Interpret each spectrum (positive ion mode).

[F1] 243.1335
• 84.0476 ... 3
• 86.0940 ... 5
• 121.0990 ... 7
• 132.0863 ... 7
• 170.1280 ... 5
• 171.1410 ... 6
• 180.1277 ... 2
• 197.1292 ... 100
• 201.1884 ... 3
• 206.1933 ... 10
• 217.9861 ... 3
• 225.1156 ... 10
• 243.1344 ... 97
Likely formula C11H18N2O4 ([M+H]+, ion C11H19N2O4+). Class: Carboxylic acids and derivatives. Confidence 0.80. Elutes at 146 s.
Fragment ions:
197.1292: C10H17N2O2+
243.1344: precursor
Chance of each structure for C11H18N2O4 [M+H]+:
Pyroglutamylleucine, CC(C)CC(NC(=O)C1CCC(=O)N1)C(=O)O 0.30
PyroglutamylIsoleucine, CCC(C)C(NC(=O)C1CCC(=O)N1)C(=O)O 0.20
other 0.50

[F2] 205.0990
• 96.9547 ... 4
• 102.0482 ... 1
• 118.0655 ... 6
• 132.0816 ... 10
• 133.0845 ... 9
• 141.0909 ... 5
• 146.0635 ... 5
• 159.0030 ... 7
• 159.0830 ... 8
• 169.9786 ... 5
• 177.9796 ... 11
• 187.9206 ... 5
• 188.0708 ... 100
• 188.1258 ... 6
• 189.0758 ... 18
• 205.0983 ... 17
By mass alone: 132.0816 C9H10N+, 118.0655 C8H8N+. Elutes at 74 s.

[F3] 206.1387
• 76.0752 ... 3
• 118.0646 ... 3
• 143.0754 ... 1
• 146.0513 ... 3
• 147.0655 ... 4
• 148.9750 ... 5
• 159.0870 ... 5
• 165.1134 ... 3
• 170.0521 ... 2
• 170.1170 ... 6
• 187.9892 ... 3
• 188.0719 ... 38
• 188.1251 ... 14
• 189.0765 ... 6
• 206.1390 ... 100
Best ion formula, uncertain: C9H20NO4+. Elutes at 80 s.

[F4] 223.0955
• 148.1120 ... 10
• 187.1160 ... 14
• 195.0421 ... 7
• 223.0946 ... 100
Best ion formula, uncertain: C12H15O4+. This scan alone may not settle the call. Elutes at 131 s.

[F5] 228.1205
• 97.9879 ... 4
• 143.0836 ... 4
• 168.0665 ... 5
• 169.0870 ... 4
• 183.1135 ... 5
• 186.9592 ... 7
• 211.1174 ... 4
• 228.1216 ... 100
Composition C9H19NNaO4+; not identified further. This ion alone may not settle the call. Elutes at 79 s.

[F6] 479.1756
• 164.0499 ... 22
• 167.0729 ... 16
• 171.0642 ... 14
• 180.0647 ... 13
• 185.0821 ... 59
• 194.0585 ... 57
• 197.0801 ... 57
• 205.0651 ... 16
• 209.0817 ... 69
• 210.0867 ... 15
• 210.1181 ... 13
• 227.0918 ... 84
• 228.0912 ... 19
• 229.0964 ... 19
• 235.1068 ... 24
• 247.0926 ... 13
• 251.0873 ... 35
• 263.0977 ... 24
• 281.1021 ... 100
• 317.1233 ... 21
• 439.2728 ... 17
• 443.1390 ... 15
[M+H]+ of C20H30O13; probably Kelampayoside A, COc1cc(OC2OC(COC3OCC(O)(CO)C3O)C(O)C(O)C2O)cc(OC)c1OC or a near isomer. Class: Organooxygen compounds. Confidence 0.82. Elutes at 148 s.
Fragment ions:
171.0642: C8H11O4+
185.0821: C9H13O4+
194.0585: C10H10O4+•
197.0801: C10H13O4+
205.0651: C15H9O+
209.0817: C11H13O4+
227.0918: C11H15O5+
281.1021: C14H17O6+
317.1233: C14H21O8+
Chance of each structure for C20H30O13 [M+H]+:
Kelampayoside A, COc1cc(OC2OC(COC3OCC(O)(CO)C3O)C(O)C(O)C2O)cc(OC)c1OC 0.22
COc1cc(OC2OC(COC3OCC(O)C(O)C3O)C(O)C(O)C2O)cc(OC)c1OC 0.03
other 0.75

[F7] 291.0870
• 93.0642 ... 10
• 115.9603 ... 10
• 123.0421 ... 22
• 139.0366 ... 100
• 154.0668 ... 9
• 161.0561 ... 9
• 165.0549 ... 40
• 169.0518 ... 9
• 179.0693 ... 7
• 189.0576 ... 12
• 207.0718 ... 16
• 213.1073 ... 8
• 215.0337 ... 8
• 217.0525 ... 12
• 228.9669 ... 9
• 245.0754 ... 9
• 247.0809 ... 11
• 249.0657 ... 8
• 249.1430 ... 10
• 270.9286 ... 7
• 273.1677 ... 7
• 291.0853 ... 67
Likely formula C15H14O6 ([M+H]+, ion C15H15O6+). Much of the strong signal is not assigned to this ion. Elutes at 137 s.

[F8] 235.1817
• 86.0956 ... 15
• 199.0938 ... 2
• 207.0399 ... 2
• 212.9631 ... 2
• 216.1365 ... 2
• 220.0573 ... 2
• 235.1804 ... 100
Best ion formula, uncertain: C14H23N2O+. Confidence 0.69. Elutes at 63 s.
Fragment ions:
86.0956: C5H12N+
235.1804: precursor

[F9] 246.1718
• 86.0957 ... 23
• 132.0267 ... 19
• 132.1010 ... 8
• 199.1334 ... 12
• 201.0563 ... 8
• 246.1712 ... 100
Best ion formula, uncertain: C12H24NO4+. This scan alone may not settle the call. Confidence 0.79. Elutes at 137 s.
Fragment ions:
199.1334: C11H19O3+
246.1712: precursor

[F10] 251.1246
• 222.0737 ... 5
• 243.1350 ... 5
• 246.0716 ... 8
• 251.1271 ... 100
Best ion formula, uncertain: C12H20NaO4+. Elutes at 150 s.

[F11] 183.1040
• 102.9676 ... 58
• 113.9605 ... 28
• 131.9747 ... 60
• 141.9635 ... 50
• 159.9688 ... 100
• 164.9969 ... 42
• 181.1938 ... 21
Reads as inorganic or metal-containing ion. This scan alone may not settle the call. Confidence 0.71. Elutes at 108 s.

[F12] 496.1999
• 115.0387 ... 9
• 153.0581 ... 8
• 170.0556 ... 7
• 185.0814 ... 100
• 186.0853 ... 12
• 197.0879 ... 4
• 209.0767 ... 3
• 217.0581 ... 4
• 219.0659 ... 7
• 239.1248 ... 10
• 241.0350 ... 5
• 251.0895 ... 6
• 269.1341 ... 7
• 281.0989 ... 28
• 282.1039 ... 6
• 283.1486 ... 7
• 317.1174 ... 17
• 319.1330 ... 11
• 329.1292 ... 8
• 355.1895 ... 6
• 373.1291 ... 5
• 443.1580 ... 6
[M+NH4]+ of C20H30O13; a weak lead is COc1cc(OC2OC(COC3OCC(O)C(O)C3O)C(O)C(O)C2O)cc(OC)c1OC or something close to it. Confidence 0.58. Elutes at 148 s.
Fragment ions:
115.0387: C5H7O3+
185.0814: C9H13O4+
219.0659: C12H11O4+
241.0350: C10H9O7+
251.0895: C13H15O5+

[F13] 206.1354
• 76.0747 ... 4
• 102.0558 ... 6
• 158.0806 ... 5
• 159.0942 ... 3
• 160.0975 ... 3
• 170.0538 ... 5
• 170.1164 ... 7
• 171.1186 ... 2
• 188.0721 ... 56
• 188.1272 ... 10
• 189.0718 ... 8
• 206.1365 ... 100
No annotation. Elutes at 79 s.

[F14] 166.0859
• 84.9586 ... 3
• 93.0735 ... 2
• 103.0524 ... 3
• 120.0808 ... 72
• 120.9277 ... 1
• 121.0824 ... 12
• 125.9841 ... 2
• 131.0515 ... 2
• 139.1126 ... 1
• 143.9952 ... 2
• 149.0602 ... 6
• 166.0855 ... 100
Best structure, with high confidence: Phenylalanine, NC(Cc1ccccc1)C(=O)O (C9H11NO2, [M+H]+). Class: Carboxylic acids and derivatives. This scan alone may not settle the call. Confidence 0.91. Elutes at 49 s.
Fragment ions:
120.0808: C8H10N+ phenylalanine immonium
149.0602: C9H9O2+
166.0855: precursor
Chance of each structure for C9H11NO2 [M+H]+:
Phenylalanine, NC(Cc1ccccc1)C(=O)O 0.91
other 0.09

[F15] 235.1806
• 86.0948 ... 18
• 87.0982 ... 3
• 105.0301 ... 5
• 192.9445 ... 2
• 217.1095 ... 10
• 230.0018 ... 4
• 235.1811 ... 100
Best ion formula, uncertain: C14H23N2O+. This scan alone may not settle the call. Elutes at 114 s.

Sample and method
Organism or sample type: Homo sapiens
MS platform: maXis
Preparation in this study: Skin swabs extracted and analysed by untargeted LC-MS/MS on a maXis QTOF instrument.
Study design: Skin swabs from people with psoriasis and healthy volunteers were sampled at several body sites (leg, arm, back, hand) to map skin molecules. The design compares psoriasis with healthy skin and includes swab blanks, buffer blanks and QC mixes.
This injection: material: skin swab; clinical group: psoriasis
Title: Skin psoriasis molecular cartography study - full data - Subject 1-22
